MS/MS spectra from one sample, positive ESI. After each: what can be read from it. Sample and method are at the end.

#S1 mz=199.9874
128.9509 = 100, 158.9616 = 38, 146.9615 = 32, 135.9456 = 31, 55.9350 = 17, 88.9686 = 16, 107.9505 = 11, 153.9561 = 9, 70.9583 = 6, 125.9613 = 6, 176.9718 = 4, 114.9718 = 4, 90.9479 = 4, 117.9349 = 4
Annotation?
Reads as inorganic or metal-containing ion. (p = 0.80). Retention 227 s.

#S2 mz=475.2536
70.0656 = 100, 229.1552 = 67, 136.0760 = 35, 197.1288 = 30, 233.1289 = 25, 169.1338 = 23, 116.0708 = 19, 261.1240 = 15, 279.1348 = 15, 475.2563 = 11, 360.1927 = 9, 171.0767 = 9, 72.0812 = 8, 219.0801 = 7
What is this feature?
Likely formula C11H18N2O3 ([2M+Na]+, ion C22H36N4NaO6+). Class: Carboxylic acids and derivatives. This ion alone may not settle the call. (p = 0.85). Retention 227 s.

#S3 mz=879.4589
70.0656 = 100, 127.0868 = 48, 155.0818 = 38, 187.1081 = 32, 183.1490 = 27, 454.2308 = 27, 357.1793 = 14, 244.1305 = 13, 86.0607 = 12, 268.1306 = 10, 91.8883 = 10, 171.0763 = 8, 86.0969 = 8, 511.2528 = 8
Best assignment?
Assigned ions: 155.0818 C7H11N2O2+, 127.0868 C6H11N2O+, 70.0656 C4H8N+. Best ion formula, uncertain: C39H63N10O13+. (p = 0.66). Retention 228 s.

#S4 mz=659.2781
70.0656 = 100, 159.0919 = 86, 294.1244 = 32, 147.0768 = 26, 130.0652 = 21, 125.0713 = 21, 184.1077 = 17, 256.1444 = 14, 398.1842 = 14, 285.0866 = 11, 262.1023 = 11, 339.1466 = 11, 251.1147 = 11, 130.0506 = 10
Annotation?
Main product ions: 294.1244 C17H16N3O2+, 159.0919 C10H11N2+, 147.0768 C5H11N2O3+, 70.0656 C4H8N+. [M+H]+ of C29H38N8O10; probably NC(=O)CCC(NC(=O)C(CC(=O)O)NC(=O)C(Cc1c[nH]c2ccccc12)NC(=O)C1CCCN1C(=O)C(N)CC(N)=O)C(=O)O or a near isomer. Class: Polypeptides. (p = 0.73). Retention 228 s.
Possible structures for C29H38N8O10 [M+H]+ (probability): NC(=O)CCC(NC(=O)C(CC(=O)O)NC(=O)C(Cc1c[nH]c2ccccc12)NC(=O)C1CCCN1C(=O)C(N)CC(N)=O)C(=O)O: 73%; something else: 27%

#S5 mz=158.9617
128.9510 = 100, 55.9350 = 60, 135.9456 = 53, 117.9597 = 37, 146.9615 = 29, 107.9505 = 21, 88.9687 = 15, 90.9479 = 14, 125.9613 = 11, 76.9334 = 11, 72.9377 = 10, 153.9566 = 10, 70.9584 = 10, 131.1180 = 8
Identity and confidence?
Reads as inorganic or metal-containing ion. (p = 0.80). Retention 230 s.

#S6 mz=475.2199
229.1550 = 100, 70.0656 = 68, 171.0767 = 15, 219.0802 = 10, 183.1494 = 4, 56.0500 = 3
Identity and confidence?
Low-mass fragments fit 171.0767 C7H11N2O3+, 70.0656 C4H8N+. Commonly read as 70.0656 (proline immonium), though other structures fit. Ranked ion formulas (unconfirmed): C23H31N4O7+ (95% of fragment height). Retention 230 s.

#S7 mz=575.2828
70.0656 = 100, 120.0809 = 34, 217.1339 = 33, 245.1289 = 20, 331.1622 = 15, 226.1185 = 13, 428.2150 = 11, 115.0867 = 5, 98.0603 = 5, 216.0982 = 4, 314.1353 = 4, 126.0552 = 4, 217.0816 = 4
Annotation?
Tentatively NC(=O)CCC(NC(=O)C1CCCN1C(=O)C1CCCN1C(=O)C(N)Cc1ccccc1)C(=O)NC(CO)C(=O)O or a related isomer (C27H38N6O8, [M+H]+). Class: Polypeptides. (p = 0.53). Retention 234 s.
Possible structures for C27H38N6O8 [M+H]+ (probability): NC(=O)CCC(NC(=O)C1CCCN1C(=O)C1CCCN1C(=O)C(N)Cc1ccccc1)C(=O)NC(CO)C(=O)O: 44%; something else: 56%

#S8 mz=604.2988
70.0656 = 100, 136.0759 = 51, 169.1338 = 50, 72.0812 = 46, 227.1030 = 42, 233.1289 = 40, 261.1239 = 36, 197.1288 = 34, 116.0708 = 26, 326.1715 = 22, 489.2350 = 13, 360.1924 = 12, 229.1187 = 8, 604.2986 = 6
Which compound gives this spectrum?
Fragments: 233.1289 C13H17N2O2+, 227.1030 C10H15N2O4+, 169.1338 C9H17N2O+, 136.0759 C8H10NO+, 72.0812 C4H10N+, 70.0656 C4H8N+. Tentatively beta-casochemotide-1, CC(C)C(NC(=O)C1CCCN1C(=O)C(N)Cc1ccc(O)cc1)C(=O)NC(CCC(=O)O)C(=O)N1CCCC1C(=O)O or a related isomer (C29H41N5O9, [M+H]+). Class: Polypeptides. (p = 0.52). Retention 236 s.
Possible structures for C29H41N5O9 [M+H]+ (probability): beta-casochemotide-1, CC(C)C(NC(=O)C1CCCN1C(=O)C(N)Cc1ccc(O)cc1)C(=O)NC(CCC(=O)O)C(=O)N1CCCC1C(=O)O: 52%; something else: 48%

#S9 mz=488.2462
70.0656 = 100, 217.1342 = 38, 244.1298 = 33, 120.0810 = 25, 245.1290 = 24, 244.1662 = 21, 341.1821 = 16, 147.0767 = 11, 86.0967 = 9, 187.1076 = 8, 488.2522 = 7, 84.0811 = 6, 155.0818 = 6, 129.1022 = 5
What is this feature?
Low-mass fragments fit 147.0767 C5H11N2O3+, 120.0810 C8H10N+, 70.0656 C4H8N+. Commonly read as 120.0810 (phenylalanine immonium), 70.0656 (proline immonium), though other structures fit. Retention 239 s.

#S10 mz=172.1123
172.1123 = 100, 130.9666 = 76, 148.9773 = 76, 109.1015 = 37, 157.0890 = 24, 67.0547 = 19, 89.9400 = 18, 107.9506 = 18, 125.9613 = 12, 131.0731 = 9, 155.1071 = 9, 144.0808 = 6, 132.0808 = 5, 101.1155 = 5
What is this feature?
Best ion formula, uncertain: C12H14N+. The call may need more than this one scan. Some main peaks are unassigned, so the spectrum may be mixed. Retention 240 s.

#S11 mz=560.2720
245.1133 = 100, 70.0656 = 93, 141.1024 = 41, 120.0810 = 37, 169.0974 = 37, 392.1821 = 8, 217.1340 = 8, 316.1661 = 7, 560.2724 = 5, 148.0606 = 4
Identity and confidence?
Assigned ions: 392.1821 C19H26N3O6+, 245.1133 C10H17N2O5+, 169.0974 C8H13N2O2+, 141.1024 C7H13N2O+, 120.0810 C8H10N+, 70.0656 C4H8N+. [M+H]+ of C27H37N5O8; probably CC(N)C(=O)N1CCCC1C(=O)NC(Cc1ccccc1)C(=O)N1CCCC1C(=O)NC(CCC(=O)O)C(=O)O or a near isomer. (p = 0.75). Retention 242 s.
Possible structures for C27H37N5O8 [M+H]+ (probability): CC(N)C(=O)N1CCCC1C(=O)NC(Cc1ccccc1)C(=O)N1CCCC1C(=O)NC(CCC(=O)O)C(=O)O: 75%; something else: 25%

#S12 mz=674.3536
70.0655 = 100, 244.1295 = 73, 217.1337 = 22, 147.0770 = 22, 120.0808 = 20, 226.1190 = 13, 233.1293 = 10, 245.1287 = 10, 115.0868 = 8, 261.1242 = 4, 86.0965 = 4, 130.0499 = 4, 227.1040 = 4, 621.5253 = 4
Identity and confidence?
Peaks explained: 244.1295 C10H18N3O4+, 217.1337 C13H17N2O+, 147.0770 C5H11N2O3+, 70.0655 C4H8N+. Tentatively CC(N)C(=O)NC(C(=O)N1CCCC1C(=O)NC(Cc1ccc(O)cc1)C(=O)N1CCCC1C(=O)NC(CCC(N)=O)C(=O)O)C(C)C or a related isomer (C32H47N7O9, [M+H]+). Class: Carboxylic acids and derivatives. (p = 0.52). Retention 246 s.
Possible structures for C32H47N7O9 [M+H]+ (probability): CC(N)C(=O)NC(C(=O)N1CCCC1C(=O)NC(Cc1ccc(O)cc1)C(=O)N1CCCC1C(=O)NC(CCC(N)=O)C(=O)O)C(C)C: 45%; something else: 55%

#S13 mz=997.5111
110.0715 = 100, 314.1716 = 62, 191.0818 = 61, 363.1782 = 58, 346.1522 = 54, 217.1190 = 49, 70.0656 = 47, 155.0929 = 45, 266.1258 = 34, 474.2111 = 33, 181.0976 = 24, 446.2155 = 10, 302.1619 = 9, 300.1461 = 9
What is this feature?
Main product ions: 314.1716 C14H24N3O5+, 110.0715 C5H8N3+. Best ion formula, uncertain: C46H69N12O13+. (p = 0.76). Retention 248 s.

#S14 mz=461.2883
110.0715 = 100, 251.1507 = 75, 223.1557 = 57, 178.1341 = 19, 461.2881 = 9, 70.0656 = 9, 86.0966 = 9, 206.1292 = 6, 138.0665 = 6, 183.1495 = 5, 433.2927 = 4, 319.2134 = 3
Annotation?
Low-mass fragments fit 110.0715 C5H8N3+, 86.0966 C5H12N+, 70.0656 C4H8N+. Commonly read as 110.0715 (histidine immonium), though other structures fit. Ranked ion formulas (unconfirmed): C23H37N6O4+ (100% of fragment height). Retention 248 s.

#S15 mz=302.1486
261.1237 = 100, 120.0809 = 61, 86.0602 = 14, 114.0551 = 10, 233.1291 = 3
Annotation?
Low-mass fragments fit 120.0809 C8H10N+, 114.0551 C5H8NO2+, 86.0602 C4H8NO+. Commonly read as 120.0809 (phenylalanine immonium), though other structures fit. Retention 251 s.

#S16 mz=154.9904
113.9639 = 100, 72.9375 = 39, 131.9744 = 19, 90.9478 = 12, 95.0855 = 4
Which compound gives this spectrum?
Reads as inorganic or metal-containing ion. (p = 0.80). Retention 254 s.

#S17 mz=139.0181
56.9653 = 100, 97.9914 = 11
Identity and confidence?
Probably not a sample metabolite as such: calcium adduct ion, CaC4H7N2O+. This scan alone may not settle the call. (p = 0.90). Retention 255 s.

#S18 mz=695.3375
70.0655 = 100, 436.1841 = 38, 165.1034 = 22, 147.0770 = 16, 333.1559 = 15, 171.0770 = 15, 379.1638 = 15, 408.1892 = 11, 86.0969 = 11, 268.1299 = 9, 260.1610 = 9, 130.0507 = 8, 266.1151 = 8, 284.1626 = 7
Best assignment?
Best ion formula, uncertain: C30H47N8O11+. (p = 0.72). Retention 258 s.

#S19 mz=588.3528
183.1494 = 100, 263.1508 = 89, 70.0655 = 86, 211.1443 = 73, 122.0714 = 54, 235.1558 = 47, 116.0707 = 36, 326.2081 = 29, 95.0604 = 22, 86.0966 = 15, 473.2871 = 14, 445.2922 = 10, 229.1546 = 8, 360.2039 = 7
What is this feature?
Best ion formula, uncertain: C29H46N7O6+. This scan alone may not settle the call. (p = 0.68). Retention 263 s.

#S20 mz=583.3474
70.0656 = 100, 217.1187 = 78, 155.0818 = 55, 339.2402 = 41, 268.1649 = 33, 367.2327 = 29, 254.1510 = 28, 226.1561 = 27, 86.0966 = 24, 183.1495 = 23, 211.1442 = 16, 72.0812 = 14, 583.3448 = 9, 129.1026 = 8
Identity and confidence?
Low-mass fragments fit 155.0818 C7H11N2O2+, 86.0966 C5H12N+, 70.0656 C4H8N+. Commonly read as 86.0966 (leucine or isoleucine immonium), 70.0656 (proline immonium), though other structures fit. Retention 263 s.

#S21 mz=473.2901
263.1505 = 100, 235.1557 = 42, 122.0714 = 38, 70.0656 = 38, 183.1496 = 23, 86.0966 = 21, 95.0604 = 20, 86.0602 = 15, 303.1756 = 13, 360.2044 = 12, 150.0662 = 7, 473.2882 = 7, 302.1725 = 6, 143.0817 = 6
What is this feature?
Low-mass fragments fit 122.0714 C6H8N3+, 86.0966 C5H12N+, 70.0656 C4H8N+. Commonly read as 86.0966 (leucine or isoleucine immonium), 70.0656 (proline immonium), though other structures fit. Retention 264 s.

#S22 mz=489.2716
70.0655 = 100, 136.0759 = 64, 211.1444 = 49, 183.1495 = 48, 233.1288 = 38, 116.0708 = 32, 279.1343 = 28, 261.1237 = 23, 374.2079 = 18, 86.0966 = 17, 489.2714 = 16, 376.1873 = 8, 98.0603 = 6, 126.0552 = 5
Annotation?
Main product ions: 233.1288 C13H17N2O2+, 211.1444 C11H19N2O2+, 183.1495 C10H19N2O+, 136.0759 C8H10NO+, 116.0708 C5H10NO2+, 70.0655 C4H8N+. Tentatively CC(C)CC(N)C(=O)N1CCCC1C(=O)NC(Cc1ccc(O)cc1)C(=O)N1CCCC1C(=O)O or a related isomer (C25H36N4O6, [M+H]+). Class: Polypeptides. (p = 0.67). Retention 264 s.
Possible structures for C25H36N4O6 [M+H]+ (probability): CC(C)CC(N)C(=O)N1CCCC1C(=O)NC(Cc1ccc(O)cc1)C(=O)N1CCCC1C(=O)O: 67%; CCC(C)C(N)C(=O)N1CCCC1C(=O)NC(Cc1ccc(O)cc1)C(=O)N1CCCC1C(=O)O (in silico): 4%; something else: 29%

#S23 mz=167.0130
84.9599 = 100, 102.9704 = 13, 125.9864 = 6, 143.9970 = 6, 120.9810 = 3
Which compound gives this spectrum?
Probably not a sample metabolite as such: calcium adduct ion, CaC5H7N2O2+. (p = 0.89). Retention 265 s.

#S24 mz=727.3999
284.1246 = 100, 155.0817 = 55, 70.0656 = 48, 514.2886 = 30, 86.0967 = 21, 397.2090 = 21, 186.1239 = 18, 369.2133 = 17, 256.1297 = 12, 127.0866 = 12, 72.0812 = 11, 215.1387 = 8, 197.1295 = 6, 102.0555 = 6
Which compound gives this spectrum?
Fragments: 284.1246 C12H18N3O5+, 155.0817 C7H11N2O2+, 70.0656 C4H8N+. Best ion formula, uncertain: C32H55N8O11+. (p = 0.64). Retention 270 s.

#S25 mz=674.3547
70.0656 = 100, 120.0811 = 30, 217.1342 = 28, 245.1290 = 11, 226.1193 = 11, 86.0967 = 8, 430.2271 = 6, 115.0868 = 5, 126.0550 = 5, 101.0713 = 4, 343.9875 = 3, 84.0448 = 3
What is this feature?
Main product ions: 245.1290 C14H17N2O2+, 217.1342 C13H17N2O+, 120.0811 C8H10N+, 70.0656 C4H8N+. Tentatively CC(C)C(NC(=O)C(CO)NC(=O)C(CCC(N)=O)NC(=O)C1CCCN1C(=O)C1CCCN1C(=O)C(N)Cc1ccccc1)C(=O)O or a related isomer (C32H47N7O9, [M+H]+). Class: Polypeptides. (p = 0.69). Retention 273 s.
Possible structures for C32H47N7O9 [M+H]+ (probability): CC(C)C(NC(=O)C(CO)NC(=O)C(CCC(N)=O)NC(=O)C1CCCN1C(=O)C1CCCN1C(=O)C(N)Cc1ccccc1)C(=O)O: 69%; something else: 31%

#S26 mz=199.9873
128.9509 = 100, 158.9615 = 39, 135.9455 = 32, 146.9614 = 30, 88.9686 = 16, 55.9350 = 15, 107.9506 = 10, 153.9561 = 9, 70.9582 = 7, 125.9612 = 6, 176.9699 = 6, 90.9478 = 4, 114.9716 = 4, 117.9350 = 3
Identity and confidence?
Reads as inorganic or metal-containing ion. (p = 0.80). Retention 277 s.

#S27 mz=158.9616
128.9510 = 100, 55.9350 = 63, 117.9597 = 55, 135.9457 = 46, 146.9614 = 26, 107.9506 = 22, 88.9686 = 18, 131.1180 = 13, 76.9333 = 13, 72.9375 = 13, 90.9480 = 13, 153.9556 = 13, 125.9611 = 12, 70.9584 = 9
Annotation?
Reads as inorganic or metal-containing ion. (p = 0.80). Retention 278 s.

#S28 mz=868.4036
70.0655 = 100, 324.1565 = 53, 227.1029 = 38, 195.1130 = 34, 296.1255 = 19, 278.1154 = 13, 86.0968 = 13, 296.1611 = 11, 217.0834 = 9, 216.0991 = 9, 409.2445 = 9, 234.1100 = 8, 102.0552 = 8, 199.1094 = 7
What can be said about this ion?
Assigned ions: 227.1029 C10H15N2O4+, 195.1130 C10H15N2O2+, 70.0655 C4H8N+. Likely formula C37H57N9O15 ([M+H]+, ion C37H58N9O15+). (p = 0.85). Retention 280 s.

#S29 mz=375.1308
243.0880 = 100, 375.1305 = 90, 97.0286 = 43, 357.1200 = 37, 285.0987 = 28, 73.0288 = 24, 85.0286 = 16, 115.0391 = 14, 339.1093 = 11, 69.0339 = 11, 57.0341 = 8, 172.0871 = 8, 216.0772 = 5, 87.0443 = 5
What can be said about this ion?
Neutral losses: H2O to 357.1200, 2 H2O to 339.1093, C5H8O4 to 243.0880. Peaks explained: 357.1200 C17H17N4O5+, 285.0987 C14H13N4O3+, 243.0880 C12H11N4O2+, 97.0286 C5H5O2+, 85.0286 C4H5O2+, 73.0288 C3H5O2+. Likely formula C17H18N4O6 ([M+H]+, ion C17H19N4O6+). Class: Pteridines and derivatives. (p = 0.99). Retention 280 s.
Possible structures for C17H18N4O6 [M+H]+ (probability): Vitamin B2 aldehyde, Cc1cc2nc3c(=O)[nH]c(=O)nc-3n(CC(O)C(O)C(O)C=O)c2cc1C: 30%; Cc1cc2nc3c(=O)[nH]c(=O)nc-3n(CC3OC(O)C(O)C3O)c2cc1C: 14%; something else: 56%

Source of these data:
Species: Bifidobacterium adolescentis
Mass spectrometer: Q Exactive
Preparation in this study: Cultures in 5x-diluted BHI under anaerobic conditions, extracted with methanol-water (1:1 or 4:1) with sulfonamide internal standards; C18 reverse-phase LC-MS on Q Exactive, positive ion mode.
Sample metadata: method: C18 reverse phase, positive mode, Q Exactive; extract: methanol-water (1:1); setting: anaerobic culture; medium: diluted BHI (5x) with added chemical compounds; time: 120 h
Dataset: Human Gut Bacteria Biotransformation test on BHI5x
